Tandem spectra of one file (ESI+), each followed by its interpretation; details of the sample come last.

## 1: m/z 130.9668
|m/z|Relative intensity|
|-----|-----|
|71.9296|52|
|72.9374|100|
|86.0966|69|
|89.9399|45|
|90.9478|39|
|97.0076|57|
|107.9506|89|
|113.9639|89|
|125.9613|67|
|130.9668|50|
Reads as iron adduct ion (FeC2H5NO2+). Estimated probability 0.97. RT 0.1 min.

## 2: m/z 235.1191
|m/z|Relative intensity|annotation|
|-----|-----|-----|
|70.0291|5|C3H4NO+|
|70.0654|15|C4H8N+|
|84.0810|8|C5H10N+|
|86.0965|12|C5H12N+|
|87.0999|5||
|110.0715|24|C5H8N3+|
|144.0658|5||
|162.1026|6|C9H12N3+ (loss of C2H3NO2)|
|176.0660|9||
|235.1190|100|C11H15N4O2+ precursor|
Ion C11H15N4O2+, likely [M+H]+ of C11H14N4O2; structure open. Estimated probability 0.74. RT 0.3 min.
Ranked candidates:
- 48% Cyclo(his-pro), O=C1C(Cc2cnc[nH]2)N=C(O)C2CCCN12 as [M+H]+
- 20% Pro-His, O=C(O)C(Cc1cnc[nH]1)NC(=O)C1CCCN1 as [M+H-H2O]+
- 32% other

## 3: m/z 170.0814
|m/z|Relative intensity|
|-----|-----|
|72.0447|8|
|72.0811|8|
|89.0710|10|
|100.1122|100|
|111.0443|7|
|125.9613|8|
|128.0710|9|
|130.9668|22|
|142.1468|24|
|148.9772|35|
Ion formula probably C8H12NO3+. This scan alone may not settle the call. Some main peaks are unassigned, so the spectrum may be mixed. RT 0.2 min.

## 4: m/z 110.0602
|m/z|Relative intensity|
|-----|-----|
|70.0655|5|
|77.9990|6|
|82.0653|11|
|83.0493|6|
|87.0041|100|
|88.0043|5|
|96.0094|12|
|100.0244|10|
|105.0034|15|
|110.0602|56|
Composition C6H8NO+; not identified further. This scan alone may not settle the call. Some main peaks are unassigned, so the spectrum may be mixed. RT 0.1 min.

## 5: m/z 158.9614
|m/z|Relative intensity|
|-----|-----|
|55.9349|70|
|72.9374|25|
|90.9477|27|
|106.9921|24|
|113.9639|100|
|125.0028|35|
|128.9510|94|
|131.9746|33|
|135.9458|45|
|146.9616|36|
Likely inorganic or metal-containing ion. Estimated probability 0.80. RT 0.1 min.

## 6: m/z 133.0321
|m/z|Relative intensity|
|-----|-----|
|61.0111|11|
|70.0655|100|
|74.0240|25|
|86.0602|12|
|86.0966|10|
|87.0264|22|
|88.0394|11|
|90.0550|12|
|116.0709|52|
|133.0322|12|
Neutral losses: CH2O2 to 87.0264. RT 0.3 min.

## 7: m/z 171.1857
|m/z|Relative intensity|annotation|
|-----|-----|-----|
|72.0811|10|C4H10N+ (loss of C6H13N)|
|100.1122|100|C6H14N+ (loss of C4H9N)|
|101.1156|6||
|107.9506|8||
|125.9612|7||
|130.9668|23||
|142.1468|13||
|148.9772|33||
|149.9406|12||
|171.1857|9|C10H23N2+ precursor|
Ion C10H23N2+, likely [M+H]+ of C10H22N2; structure open. Estimated probability 0.87. RT 0.1 min.
Ranked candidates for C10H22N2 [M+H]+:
- 17% N,N,N',N'-tetraethylethene-1,2-diamine, CCN(C=CN(CC)CC)CC
- 83% other

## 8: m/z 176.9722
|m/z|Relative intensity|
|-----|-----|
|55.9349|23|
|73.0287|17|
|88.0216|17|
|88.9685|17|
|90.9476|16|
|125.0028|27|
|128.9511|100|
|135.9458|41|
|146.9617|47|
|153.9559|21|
Likely inorganic or metal-containing ion. Estimated probability 0.80. RT 0.1 min.

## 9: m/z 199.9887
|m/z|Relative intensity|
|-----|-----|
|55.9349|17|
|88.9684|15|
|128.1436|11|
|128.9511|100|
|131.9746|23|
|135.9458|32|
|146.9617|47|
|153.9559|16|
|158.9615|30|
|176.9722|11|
Likely inorganic or metal-containing ion. Estimated probability 0.80. RT 0.1 min.

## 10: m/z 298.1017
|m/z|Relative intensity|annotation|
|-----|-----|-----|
|70.0655|37|C4H8N+|
|84.0810|100|C5H10N+|
|86.0965|19|C5H12N+|
|110.0715|19|C5H8N3+|
|121.0651|40|C8H9O+|
|130.0867|43|C6H12NO2+|
|136.0762|32|C8H10NO+|
|166.0726|61||
|253.1551|28||
|282.1337|42||
Ion formula probably C10H17N3NaO6+. This ion alone may not settle the call. Estimated probability 0.58. RT 0.3 min.

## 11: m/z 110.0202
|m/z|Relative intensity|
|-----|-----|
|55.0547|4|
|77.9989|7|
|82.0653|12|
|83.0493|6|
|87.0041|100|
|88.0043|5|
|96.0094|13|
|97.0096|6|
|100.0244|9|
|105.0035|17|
Reads as magnesium adduct ion (MgC2H4N3O+). Estimated probability 0.91. RT 0.1 min.

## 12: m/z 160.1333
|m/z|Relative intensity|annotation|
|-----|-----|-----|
|60.0813|23|C3H10N+|
|70.0655|9|C4H8N+ (loss of C4H10O2)|
|84.0445|19|C4H6NO+ (loss of C4H12O)|
|103.0391|9||
|113.9639|40||
|114.0552|10||
|116.0709|16|C5H10NO2+ (loss of C3H8)|
|130.0503|6||
|131.9746|14||
|160.1334|100|C8H18NO2+ precursor|
Composition C8H18NO2+; not identified further. Estimated probability 0.93. RT 0.3 min.

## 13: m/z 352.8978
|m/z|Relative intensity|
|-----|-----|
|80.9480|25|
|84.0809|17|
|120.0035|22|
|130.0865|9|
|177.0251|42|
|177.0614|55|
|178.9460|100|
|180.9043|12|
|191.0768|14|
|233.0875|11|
Small ions: 130.0865 C6H12NO2+, 84.0809 C5H10N+. RT 0.2 min.

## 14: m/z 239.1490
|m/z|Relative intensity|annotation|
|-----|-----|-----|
|57.0704|7|C4H9+|
|73.0288|36|C3H5O2+|
|89.0598|100|C4H9O2+ from *CCOCCO|
|133.0863|48|C6H13O3+ from *CCOCCOCCO|
|135.0805|7|C9H11O+|
|139.0758|7|C8H11O2+|
|195.1232|27|C8H19O5+ (loss of C2H4O)|
|202.1194|7||
|223.1183|9|C9H19O6+ (loss of CH4)|
|235.2151|7||
[M+H]+ of C10H22O6, probably pentaethylene glycol, OCCOCCOCCOCCOCCO. Estimated probability 0.85. RT 0.1 min.
Ranked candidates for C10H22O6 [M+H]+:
- 85% pentaethylene glycol, OCCOCCOCCOCCOCCO
- 15% other

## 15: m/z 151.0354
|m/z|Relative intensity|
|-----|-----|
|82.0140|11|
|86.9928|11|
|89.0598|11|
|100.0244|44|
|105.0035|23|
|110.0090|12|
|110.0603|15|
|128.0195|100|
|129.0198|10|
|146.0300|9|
Reads as magnesium adduct ion (MgC5H7N2O2+). Estimated probability 0.79. RT 0.1 min.

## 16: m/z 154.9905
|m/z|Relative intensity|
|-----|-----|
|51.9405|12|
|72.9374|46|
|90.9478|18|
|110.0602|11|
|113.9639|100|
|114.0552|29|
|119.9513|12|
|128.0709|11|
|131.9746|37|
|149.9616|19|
Reads as iron adduct ion (FeC4H7N2O+). Estimated probability 0.97. RT 0.1 min.

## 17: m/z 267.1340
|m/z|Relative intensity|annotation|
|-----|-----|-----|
|84.0809|34|C5H10N+|
|85.0649|4|C5H9O+|
|86.0965|5|C5H12N+|
|96.0444|12|C5H6NO+|
|126.0917|10|C7H12NO+|
|130.0866|26|C6H12NO2+|
|136.0623|5||
|137.0462|45||
|172.0970|5|C8H14NO3+ (loss of C5H5NO)|
|267.1341|100|C13H19N2O4+ precursor|
Composition C13H19N2O4+; not identified further. Class: Carboxylic acids and derivatives. This scan alone may not settle the call. Estimated probability 0.92. RT 0.3 min.
Ranked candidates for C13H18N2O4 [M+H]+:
- 10% CC(=O)NC(CCCCn1ccc(=O)cc1)C(=O)O (in silico)
- 3% CC(=O)NC(CCCC[n+]1cccc(O)c1)C(=O)[O-] (in silico)
- 87% other

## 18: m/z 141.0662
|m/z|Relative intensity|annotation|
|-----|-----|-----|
|81.0449|22|C4H5N2+ (loss of C2H4O2)|
|95.0605|11|C5H7N2+ (loss of CH2O2)|
|123.0555|100|C6H7N2O+ (loss of H2O)|
|124.0589|7||
|141.0662|20|C6H9N2O2+ precursor|
[M+H]+ of C6H8N2O2; best candidate, uncertain: imidazole propionate, O=C(O)CCc1c[nH]cn1. Estimated probability 0.53. RT 0.3 min.
Ranked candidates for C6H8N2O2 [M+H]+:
- 53% imidazole propionate, O=C(O)CCc1c[nH]cn1
- 5% 2-(1,2-dihydropyrazin-2-yl)acetic acid, O=C(O)CC1C=NC=CN1
- 42% other

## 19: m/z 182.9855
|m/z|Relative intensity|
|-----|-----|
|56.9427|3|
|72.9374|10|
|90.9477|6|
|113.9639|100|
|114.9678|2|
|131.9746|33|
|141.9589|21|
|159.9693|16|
Likely inorganic or metal-containing ion. Estimated probability 0.80. RT 0.1 min.

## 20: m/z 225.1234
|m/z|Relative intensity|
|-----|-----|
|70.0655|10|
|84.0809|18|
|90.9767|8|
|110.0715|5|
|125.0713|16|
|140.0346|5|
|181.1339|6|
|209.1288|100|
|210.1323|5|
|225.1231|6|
Ion C11H17N2O3+, likely [M+H]+ of C11H16N2O3; structure open. RT 0.3 min.

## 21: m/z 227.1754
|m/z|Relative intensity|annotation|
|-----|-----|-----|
|80.9480|16||
|83.0858|10|C6H11+|
|90.9767|57||
|100.1121|100|C6H14N+|
|128.9510|9||
|163.9403|21||
|181.9508|10||
|186.9570|16||
|209.1653|32|C12H21N2O+ (loss of H2O)|
|227.1755|40|C12H23N2O2+ precursor|
Ion formula probably C12H23N2O2+. Estimated probability 0.81. RT 0.1 min.
Ranked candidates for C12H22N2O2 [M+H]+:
- 24% 1,8-diazacyclotetradecane-2,7-dione, O=C1CCCCC(=O)NCCCCCCN1
- 76% other

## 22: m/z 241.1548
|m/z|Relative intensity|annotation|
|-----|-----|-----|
|70.0654|5|C4H8N+|
|84.0446|11|C4H6NO+|
|84.0809|8|C5H10N+|
|86.0601|5|C4H8NO+|
|126.0665|3||
|130.0504|3|C5H8NO3+|
|142.9484|3||
|196.0973|3|C10H14NO3+ (loss of C2H7N)|
|225.0872|5||
|241.1548|100|C12H21N2O3+ precursor|
Ion C12H21N2O3+, likely [M+H]+ of C12H20N2O3; structure open. This scan alone may not settle the call. Estimated probability 0.73. RT 0.3 min.

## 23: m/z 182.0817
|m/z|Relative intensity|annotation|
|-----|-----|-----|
|87.0442|30|C4H7O2+ (loss of C5H5NO)|
|96.0445|33|C5H6NO+ (loss of C4H6O2)|
|113.9639|55||
|119.0494|21|C8H7O+ (loss of CH5NO2)|
|123.0443|39|C7H7O2+ (loss of C2H5NO)|
|131.9746|17||
|136.0761|100|C8H10NO+ (loss of CH2O2)|
|147.0444|19|C9H7O2+ (loss of H2O + NH3)|
|165.0549|44|C9H9O3+ (loss of NH3)|
|182.0817|26|C9H12NO3+ precursor|
[M+H]+ of C9H11NO3; best candidate, uncertain: Tyrosine, NC(Cc1ccc(O)cc1)C(=O)O. Estimated probability 0.68. RT 0.3 min.
Ranked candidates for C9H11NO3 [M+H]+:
- 68% Tyrosine, NC(Cc1ccc(O)cc1)C(=O)O
- 32% other

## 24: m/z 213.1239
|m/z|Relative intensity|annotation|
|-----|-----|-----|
|70.0655|100|C4H8N+|
|71.0688|4||
|72.0811|6|C4H10N+|
|81.0337|3||
|84.0809|6|C5H10N+|
|105.0370|3||
|116.0708|27|C5H10NO2+ (loss of C5H7NO)|
|167.0818|3||
|168.1134|3||
|213.1237|40|C10H17N2O3+ precursor|
[M+H]+ of C10H16N2O3; probably Pro-Pro, O=C(O)C1CCCN1C(=O)C1CCCN1 or a near isomer. Class: Carboxylic acids and derivatives. Estimated probability 0.72. RT 0.3 min.
Ranked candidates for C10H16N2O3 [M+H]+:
- 72% Pro-Pro, O=C(O)C1CCCN1C(=O)C1CCCN1
- 28% other

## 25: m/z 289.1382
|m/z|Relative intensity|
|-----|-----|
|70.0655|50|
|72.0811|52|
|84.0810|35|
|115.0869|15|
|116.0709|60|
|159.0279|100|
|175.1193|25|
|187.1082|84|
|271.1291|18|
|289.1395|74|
Small ions: 116.0709 C5H10NO2+, 115.0869 C5H11N2O+, 84.0810 C5H10N+, 72.0811 C4H10N+, 70.0655 C4H8N+. RT 0.3 min.

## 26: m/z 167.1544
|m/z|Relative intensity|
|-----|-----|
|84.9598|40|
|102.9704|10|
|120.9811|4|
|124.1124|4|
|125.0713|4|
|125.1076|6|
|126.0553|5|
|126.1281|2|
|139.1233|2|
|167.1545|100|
Ion formula probably C10H19N2+. This spectrum alone may not be enough to confirm it. RT 0.1 min.

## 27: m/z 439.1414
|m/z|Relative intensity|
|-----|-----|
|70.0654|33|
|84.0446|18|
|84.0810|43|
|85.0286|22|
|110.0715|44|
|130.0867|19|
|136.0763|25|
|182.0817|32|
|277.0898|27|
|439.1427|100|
Neutral losses: C6H10O5 to 277.0898. Small ions: 136.0763 C8H10NO+, 130.0867 C6H12NO2+, 110.0715 C5H8N3+, 85.0286 C4H5O2+, 84.0810 C5H10N+, 84.0446 C4H6NO+, 70.0654 C4H8N+. RT 0.3 min.

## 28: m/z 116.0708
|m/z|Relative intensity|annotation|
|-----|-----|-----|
|70.0655|100|C4H8N+ (loss of CH2O2)|
|71.0688|4||
|72.0811|18|C4H10N+ (loss of CO2)|
|116.0708|29|C5H10NO2+ precursor|
[M+H]+ of C5H9NO2; a weak lead is Proline, O=C(O)C1CCCN1 or something close to it. Estimated probability 0.52. RT 0.3 min.
Ranked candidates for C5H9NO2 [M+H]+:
- 44% Proline, O=C(O)C1CCCN1
- 56% other

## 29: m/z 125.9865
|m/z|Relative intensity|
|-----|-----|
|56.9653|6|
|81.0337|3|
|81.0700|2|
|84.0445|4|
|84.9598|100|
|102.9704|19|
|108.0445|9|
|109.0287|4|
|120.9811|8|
Reads as calcium adduct ion (CaC3H4NO2+). Estimated probability 0.65. RT 0.1 min.

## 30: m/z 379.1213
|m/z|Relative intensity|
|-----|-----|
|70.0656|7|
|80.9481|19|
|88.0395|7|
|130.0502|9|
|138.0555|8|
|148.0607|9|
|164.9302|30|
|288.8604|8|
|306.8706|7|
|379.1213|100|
Small ions: 148.0607 C5H10NO4+, 138.0555 C7H8NO2+, 130.0502 C5H8NO3+, 88.0395 C3H6NO2+, 70.0656 C4H8N+. RT 0.3 min.

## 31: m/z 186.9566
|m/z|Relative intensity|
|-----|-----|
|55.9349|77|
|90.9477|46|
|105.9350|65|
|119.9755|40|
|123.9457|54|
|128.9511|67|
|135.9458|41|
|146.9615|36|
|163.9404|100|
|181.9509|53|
Likely inorganic or metal-containing ion. Estimated probability 0.80. RT 0.1 min.

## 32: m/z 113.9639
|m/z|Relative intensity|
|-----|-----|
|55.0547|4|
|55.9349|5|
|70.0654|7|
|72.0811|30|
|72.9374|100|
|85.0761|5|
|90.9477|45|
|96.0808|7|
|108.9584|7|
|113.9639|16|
Reads as iron adduct ion (FeC2H4NO+). This scan alone may not settle the call. Estimated probability 0.95. RT 0.0 min.

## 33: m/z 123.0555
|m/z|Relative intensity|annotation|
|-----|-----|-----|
|68.0499|2||
|80.0497|3||
|81.0450|82|C4H5N2+ (loss of C2H2O)|
|82.0483|4||
|95.0605|45|C5H7N2+ (loss of CO)|
|96.0445|4|C5H6NO+ (loss of HCN)|
|96.0638|2||
|99.0555|5||
|105.0371|2||
|123.0556|100|C6H7N2O+ precursor|
[M+H-H2O]+ of C6H8N2O2, probably imidazole propionate, O=C(O)CCc1c[nH]cn1. Estimated probability 0.81. RT 0.3 min.
Ranked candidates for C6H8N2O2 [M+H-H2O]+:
- 81% imidazole propionate, O=C(O)CCc1c[nH]cn1
- 19% other

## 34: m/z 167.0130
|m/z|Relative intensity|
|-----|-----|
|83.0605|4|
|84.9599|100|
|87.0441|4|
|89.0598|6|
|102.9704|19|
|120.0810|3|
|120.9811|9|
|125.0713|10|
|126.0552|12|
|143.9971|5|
Likely inorganic or metal-containing ion. Estimated probability 0.80. RT 0.1 min.

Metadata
Organism: Mus musculus
Acquired on: Q Exactive
Study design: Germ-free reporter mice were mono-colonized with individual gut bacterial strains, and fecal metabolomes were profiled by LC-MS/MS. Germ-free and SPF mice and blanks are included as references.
Treatment: mono-colonized with Prevotella bivia
Material: feces
Data set: Mono-Colonized GF Reporter Mice
